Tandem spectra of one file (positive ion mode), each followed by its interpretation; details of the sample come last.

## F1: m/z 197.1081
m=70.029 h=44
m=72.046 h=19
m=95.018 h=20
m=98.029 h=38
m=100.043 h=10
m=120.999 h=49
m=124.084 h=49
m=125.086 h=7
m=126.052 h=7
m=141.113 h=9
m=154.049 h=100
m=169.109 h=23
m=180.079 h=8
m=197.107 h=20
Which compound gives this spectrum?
Unknown. RT = 274 s

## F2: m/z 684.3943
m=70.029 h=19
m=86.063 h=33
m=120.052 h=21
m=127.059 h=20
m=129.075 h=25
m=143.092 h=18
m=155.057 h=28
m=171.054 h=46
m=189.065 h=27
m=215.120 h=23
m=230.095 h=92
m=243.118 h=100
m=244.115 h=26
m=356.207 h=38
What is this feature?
Small ions: 70.029 C3H4NO+. RT = 174 s

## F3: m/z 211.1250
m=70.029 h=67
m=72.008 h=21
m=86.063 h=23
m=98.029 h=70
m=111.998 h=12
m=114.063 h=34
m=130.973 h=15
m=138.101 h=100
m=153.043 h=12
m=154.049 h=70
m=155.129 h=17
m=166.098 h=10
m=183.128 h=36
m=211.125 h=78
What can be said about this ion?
No annotation. RT = 277 s

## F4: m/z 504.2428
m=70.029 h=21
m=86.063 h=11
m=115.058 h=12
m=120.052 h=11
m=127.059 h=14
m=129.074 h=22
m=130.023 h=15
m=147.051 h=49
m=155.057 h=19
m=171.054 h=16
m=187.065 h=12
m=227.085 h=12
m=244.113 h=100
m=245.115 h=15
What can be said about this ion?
Small ions: 70.029 C3H4NO+. RT = 151 s

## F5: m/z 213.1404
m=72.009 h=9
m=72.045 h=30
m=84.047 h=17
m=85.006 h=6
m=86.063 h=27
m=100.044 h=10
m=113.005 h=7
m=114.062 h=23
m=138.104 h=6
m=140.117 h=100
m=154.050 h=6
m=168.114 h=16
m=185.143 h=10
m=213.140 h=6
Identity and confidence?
Unassigned. RT = 181 s

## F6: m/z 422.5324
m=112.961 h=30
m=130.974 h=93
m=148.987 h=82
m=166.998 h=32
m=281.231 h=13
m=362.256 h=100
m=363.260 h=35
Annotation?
Reads as inorganic or metal-containing ion. This scan alone may not settle the call. RT = 316 s

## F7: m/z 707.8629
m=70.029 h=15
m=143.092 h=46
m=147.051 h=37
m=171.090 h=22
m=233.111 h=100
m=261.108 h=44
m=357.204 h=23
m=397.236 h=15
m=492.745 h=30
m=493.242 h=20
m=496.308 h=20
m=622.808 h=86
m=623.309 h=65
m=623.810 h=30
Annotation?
Small ions: 143.092 C5H11N4O+, 70.029 C3H4NO+. RT = 169 s

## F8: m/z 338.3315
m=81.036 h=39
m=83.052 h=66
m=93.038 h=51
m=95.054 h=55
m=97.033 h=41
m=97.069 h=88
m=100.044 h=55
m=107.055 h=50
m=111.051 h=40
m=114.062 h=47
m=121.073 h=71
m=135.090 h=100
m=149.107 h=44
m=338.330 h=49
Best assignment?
No confident match or formula. RT = 407 s

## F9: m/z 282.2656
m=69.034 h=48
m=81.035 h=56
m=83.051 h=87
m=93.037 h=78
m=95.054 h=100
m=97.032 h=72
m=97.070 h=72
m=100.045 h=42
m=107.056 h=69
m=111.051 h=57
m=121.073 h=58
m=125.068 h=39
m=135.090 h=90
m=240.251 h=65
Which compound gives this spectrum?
Small ions: 69.034 C4H5O+. RT = 358 s

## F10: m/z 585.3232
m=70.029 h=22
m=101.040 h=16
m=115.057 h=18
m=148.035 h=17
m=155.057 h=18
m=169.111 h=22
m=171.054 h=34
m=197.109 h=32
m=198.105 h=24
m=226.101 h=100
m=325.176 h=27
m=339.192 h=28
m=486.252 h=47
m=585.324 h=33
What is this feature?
Small ions: 70.029 C3H4NO+. RT = 156 s

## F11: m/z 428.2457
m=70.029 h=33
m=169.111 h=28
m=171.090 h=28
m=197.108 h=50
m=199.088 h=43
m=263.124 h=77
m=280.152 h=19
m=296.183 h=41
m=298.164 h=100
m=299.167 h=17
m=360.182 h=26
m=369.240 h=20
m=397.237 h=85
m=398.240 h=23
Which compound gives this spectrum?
Precursor loses C5H8 to 360.182. Small ions: 70.029 C3H4NO+. RT = 201 s

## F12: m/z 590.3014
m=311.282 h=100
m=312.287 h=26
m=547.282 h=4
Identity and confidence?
Unassigned. RT = 332 s

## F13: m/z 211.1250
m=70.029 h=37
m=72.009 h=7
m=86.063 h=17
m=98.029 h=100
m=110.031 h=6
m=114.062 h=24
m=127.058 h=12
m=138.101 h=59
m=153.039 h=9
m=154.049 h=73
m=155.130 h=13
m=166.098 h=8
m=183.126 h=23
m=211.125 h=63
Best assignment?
No confident match or formula. RT = 309 s

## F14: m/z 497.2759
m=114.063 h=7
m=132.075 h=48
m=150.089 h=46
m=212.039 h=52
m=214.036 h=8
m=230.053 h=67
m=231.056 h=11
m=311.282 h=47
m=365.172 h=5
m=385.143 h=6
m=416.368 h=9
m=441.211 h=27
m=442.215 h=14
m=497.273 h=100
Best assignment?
Best ion formula, uncertain: C26H34N8NaO+. This scan alone may not settle the call. RT = 342 s

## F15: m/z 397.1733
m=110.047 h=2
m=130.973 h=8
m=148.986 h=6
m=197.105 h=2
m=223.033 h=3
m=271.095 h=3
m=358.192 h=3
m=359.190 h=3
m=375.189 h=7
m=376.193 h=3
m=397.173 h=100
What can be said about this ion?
Best ion formula, uncertain: C20H26N2NaO5+. This scan alone may not settle the call. RT = 275 s

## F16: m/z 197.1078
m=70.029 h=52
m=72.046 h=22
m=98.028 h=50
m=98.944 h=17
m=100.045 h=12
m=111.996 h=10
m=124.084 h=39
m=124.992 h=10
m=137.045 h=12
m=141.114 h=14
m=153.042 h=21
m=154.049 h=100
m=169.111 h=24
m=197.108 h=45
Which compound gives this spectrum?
Unassigned. RT = 233 s

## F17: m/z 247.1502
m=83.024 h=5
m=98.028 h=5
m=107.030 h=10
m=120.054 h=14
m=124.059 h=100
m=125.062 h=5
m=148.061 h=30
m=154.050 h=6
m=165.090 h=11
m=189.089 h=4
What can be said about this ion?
Not annotated. RT = 406 s

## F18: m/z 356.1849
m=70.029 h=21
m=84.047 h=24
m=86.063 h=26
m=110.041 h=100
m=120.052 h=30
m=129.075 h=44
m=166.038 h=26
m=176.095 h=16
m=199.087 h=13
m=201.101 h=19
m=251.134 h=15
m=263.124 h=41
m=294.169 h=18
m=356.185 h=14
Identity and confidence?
Small ions: 70.029 C3H4NO+. RT = 175 s

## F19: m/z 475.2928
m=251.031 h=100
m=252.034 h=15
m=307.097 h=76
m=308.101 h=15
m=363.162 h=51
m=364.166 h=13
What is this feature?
Best ion formula, uncertain: C26H35N8O+. This ion alone may not settle the call. Some main peaks are unassigned, so the spectrum may be mixed. RT = 340 s

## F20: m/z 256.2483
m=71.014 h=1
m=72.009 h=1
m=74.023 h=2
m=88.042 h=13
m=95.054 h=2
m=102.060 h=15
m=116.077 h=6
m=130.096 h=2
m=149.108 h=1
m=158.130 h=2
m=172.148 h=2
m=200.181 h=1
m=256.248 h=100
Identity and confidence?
Unknown. RT = 351 s

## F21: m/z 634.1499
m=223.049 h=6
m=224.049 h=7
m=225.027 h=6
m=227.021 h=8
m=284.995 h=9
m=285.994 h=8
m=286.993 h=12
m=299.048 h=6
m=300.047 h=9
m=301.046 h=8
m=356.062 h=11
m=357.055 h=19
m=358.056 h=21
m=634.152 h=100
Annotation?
No confident match or formula. RT = 395 s

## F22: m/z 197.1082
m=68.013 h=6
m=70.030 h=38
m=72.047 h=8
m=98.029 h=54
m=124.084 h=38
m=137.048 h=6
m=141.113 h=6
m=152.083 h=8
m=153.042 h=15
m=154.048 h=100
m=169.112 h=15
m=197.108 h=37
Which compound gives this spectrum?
Precursor loses CO to 169.112. RT = 311 s

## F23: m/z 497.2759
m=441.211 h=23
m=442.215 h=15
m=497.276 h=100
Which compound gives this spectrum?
Best ion formula, uncertain: C27H37N4O5+. This scan alone may not settle the call. RT = 353 s

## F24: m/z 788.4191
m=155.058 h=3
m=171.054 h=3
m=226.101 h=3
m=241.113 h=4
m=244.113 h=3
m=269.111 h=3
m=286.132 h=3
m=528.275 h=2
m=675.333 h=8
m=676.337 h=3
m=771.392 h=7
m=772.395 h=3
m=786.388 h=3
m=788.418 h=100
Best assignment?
Precursor loses NH3 to 771.392. RT = 158 s

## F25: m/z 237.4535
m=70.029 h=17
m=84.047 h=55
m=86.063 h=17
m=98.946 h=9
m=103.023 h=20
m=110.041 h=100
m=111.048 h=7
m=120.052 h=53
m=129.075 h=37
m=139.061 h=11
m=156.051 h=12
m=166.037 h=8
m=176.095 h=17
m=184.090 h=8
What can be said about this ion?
No annotation. RT = 155 s

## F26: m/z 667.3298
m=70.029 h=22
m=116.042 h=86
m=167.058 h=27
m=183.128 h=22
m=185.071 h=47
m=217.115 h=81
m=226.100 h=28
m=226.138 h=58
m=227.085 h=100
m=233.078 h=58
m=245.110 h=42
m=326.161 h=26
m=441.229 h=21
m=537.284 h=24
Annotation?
Small ions: 70.029 C3H4NO+. RT = 186 s

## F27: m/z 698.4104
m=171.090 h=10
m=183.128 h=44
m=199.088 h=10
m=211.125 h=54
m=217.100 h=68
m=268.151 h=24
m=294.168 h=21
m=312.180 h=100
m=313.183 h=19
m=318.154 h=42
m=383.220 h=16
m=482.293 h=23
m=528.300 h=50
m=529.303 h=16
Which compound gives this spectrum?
Unknown. RT = 158 s

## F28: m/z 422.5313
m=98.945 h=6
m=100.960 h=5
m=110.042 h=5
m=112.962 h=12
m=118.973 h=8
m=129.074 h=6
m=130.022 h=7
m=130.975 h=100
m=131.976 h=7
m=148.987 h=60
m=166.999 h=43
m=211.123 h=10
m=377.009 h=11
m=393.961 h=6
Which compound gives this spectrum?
Reads as inorganic or metal-containing ion. RT = 243 s

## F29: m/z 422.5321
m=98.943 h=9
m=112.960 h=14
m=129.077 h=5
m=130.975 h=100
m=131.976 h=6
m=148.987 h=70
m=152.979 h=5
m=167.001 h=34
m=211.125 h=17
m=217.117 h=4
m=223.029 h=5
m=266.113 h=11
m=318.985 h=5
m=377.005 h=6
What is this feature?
Reads as inorganic or metal-containing ion. RT = 281 s

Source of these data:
Study organism: Skin microbe isolates
Acquired on: impact HD
Medium: TSB
Extract: SPE HLB, 100% MeOH elution
Material: culture extract of skin isolate
Setting: human skin isolate
Project: Human Skin Microbiome Isolates
Keywords: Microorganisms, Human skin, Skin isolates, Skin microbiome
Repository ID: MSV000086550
